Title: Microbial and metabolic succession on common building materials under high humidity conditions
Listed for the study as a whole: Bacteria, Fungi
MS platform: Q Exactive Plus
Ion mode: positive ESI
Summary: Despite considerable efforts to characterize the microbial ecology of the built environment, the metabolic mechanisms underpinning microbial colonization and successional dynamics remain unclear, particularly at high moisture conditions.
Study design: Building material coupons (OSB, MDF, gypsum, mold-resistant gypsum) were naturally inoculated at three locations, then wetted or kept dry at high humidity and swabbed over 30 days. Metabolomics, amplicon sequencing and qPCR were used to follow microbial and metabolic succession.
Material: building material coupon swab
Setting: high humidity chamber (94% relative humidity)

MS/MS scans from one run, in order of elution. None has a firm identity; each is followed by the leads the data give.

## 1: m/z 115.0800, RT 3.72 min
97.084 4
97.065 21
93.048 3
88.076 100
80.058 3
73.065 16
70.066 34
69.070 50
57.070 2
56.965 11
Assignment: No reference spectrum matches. No formula scored well.

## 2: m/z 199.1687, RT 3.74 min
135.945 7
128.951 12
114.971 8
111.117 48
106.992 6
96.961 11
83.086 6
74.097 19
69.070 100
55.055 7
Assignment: Likely formula C12H22O2 ([M+H]+, ion C12H23O2+).
Peak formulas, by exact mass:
  55.055 C4H7+ (C8H16O2 lost)
  69.070 C5H9+ (C7H14O2 lost)
  83.086 C6H11+ (C6H12O2 lost)
  111.117 C8H15+ (C4H8O2 lost)

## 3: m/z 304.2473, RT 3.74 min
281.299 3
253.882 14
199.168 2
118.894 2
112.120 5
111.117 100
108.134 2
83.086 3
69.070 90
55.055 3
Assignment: Likely 2,2,4-Trimethyl-1,3-pentadienol diisobutyrate, CC(C)C(=O)OCC(C)(C)C(OC(=O)C(C)C)C(C)C (C16H30O4, [M+NH4]+). Likely class: Carboxylic acids and derivatives.
Candidates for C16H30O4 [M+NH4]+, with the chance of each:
  2,2,4-Trimethyl-1,3-pentadienol diisobutyrate, CC(C)C(=O)OCC(C)(C)C(OC(=O)C(C)C)C(C)C, p=74%
  other, p=26%
Peak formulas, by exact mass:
  69.070 C5H9+
  111.117 C8H15+ (C8H19NO4 lost)

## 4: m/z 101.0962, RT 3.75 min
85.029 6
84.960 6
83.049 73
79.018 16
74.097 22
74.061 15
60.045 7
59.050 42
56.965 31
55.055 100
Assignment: Ion formula C6H13O+; adduct and structure open. A better scan would help confirm this.

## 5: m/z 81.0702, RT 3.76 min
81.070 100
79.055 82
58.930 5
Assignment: Ion formula C6H9+; adduct and structure open. A better scan would help confirm this.

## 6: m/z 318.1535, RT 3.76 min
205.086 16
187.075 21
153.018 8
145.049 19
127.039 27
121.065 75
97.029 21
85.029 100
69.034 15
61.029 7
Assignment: [M+NH4]+ of C14H20O7; a weak lead is Salidroside, OCC1OC(OCCc2ccc(O)cc2)C(O)C(O)C1O or something close to it.
Candidates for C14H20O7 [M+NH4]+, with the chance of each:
  Salidroside, OCC1OC(OCCc2ccc(O)cc2)C(O)C(O)C1O, p=67%
  OCCc1ccc(OC2OC(CO)C(O)C(O)C2O)cc1, p=9%
  other, p=24%
Peak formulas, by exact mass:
  61.029 C2H5O2+
  69.034 C4H5O+
  85.029 C4H5O2+
  97.029 C5H5O2+
  121.065 C8H9O+ (C6H15NO6 lost)
  127.039 C6H7O3+ (C8H17NO4 lost)
  145.049 C6H9O4+ (C8H15NO3 lost)
  153.018 C7H5O4+ (C7H19NO3 lost)
  187.075 C12H11O2+ (C2H13NO5 lost)
  205.086 C12H13O3+ (C2H11NO4 lost)

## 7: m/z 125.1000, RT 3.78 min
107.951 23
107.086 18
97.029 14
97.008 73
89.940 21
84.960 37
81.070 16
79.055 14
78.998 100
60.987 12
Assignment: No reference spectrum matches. No formula scored well.

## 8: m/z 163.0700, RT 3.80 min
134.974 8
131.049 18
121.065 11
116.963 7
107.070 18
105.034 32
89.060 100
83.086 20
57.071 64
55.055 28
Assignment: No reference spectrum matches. No formula scored well. Low-mass fragments fit 107.070 C4H11O3+, 89.060 C4H9O2+. Often a marker: 89.060 (polyethylene glycol unit); isomers are possible.
